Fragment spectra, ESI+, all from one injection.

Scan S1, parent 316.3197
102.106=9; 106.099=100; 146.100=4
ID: Ion formula probably C19H42NO2+. A better scan would help confirm this. Much of the strong signal is not assigned to this ion. It comes off at 680 s.

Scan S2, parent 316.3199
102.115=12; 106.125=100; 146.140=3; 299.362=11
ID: Ion formula probably C19H42NO2+. A better scan would help confirm this. Much of the strong signal is not assigned to this ion. It comes off at 685 s.

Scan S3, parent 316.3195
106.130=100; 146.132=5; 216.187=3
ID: Ion formula probably C19H42NO2+. A better scan would help confirm this. Much of the strong signal is not assigned to this ion. It comes off at 680 s.

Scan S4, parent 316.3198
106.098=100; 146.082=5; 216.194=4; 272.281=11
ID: Ion formula probably C19H42NO2+. A better scan would help confirm this. Much of the strong signal is not assigned to this ion. It comes off at 682 s.

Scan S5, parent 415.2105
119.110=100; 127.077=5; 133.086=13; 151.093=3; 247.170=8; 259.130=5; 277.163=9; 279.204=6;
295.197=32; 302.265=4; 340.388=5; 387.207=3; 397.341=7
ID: Ion formula probably C24H31O6+. A better scan would help confirm this. Much of the strong signal is not assigned to this ion. It comes off at 683 s.

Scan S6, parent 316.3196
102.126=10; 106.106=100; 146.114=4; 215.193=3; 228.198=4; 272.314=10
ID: Ion formula probably C19H42NO2+. A better scan would help confirm this. Much of the strong signal is not assigned to this ion. It comes off at 684 s.

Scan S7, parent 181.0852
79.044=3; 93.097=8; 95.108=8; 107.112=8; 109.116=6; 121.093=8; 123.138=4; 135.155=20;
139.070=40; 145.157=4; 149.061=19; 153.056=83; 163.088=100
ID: Ion formula probably C10H13O3+. A better scan would help confirm this. Much of the strong signal is not assigned to this ion. It comes off at 680 s.

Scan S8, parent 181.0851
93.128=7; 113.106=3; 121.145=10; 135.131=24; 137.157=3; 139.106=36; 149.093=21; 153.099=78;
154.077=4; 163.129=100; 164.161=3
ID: Ion formula probably C10H13O3+. A better scan would help confirm this. Much of the strong signal is not assigned to this ion. It comes off at 682 s.

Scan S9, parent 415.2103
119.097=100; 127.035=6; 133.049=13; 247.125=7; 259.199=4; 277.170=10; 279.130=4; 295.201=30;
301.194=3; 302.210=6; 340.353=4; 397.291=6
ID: Ion formula probably C24H31O6+. A better scan would help confirm this. Much of the strong signal is not assigned to this ion. It comes off at 683 s.

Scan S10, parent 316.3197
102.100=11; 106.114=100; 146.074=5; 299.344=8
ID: Ion formula probably C19H42NO2+. A better scan would help confirm this. Much of the strong signal is not assigned to this ion. It comes off at 681 s.

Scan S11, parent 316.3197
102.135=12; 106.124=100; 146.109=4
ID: Ion formula probably C19H42NO2+. A better scan would help confirm this. Much of the strong signal is not assigned to this ion. It comes off at 683 s.

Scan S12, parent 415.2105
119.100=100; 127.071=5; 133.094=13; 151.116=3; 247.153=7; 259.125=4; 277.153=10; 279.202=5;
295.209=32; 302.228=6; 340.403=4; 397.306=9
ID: Ion formula probably C24H31O6+. A better scan would help confirm this. Much of the strong signal is not assigned to this ion. It comes off at 685 s.

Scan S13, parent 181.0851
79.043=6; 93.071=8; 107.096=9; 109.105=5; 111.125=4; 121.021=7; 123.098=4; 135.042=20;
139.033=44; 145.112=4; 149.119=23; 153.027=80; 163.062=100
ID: Ion formula probably C10H13O3+. A better scan would help confirm this. Much of the strong signal is not assigned to this ion. It comes off at 681 s.

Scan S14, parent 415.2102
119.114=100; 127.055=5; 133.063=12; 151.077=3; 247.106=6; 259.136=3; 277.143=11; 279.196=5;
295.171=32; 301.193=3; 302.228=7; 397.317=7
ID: Ion formula probably C24H31O6+. A better scan would help confirm this. Much of the strong signal is not assigned to this ion. It comes off at 684 s.

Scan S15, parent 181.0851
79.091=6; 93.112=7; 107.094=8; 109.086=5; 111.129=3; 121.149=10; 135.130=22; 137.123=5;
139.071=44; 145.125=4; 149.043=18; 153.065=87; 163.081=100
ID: Ion formula probably C10H13O3+. A better scan would help confirm this. Much of the strong signal is not assigned to this ion. It comes off at 679 s.

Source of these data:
Mass spectrometer: LTQ Orbitrap Velos (Thermo Scientific)
Study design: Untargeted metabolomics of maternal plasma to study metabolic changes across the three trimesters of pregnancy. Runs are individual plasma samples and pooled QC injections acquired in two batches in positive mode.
This injection: run type: pooled QC
Study: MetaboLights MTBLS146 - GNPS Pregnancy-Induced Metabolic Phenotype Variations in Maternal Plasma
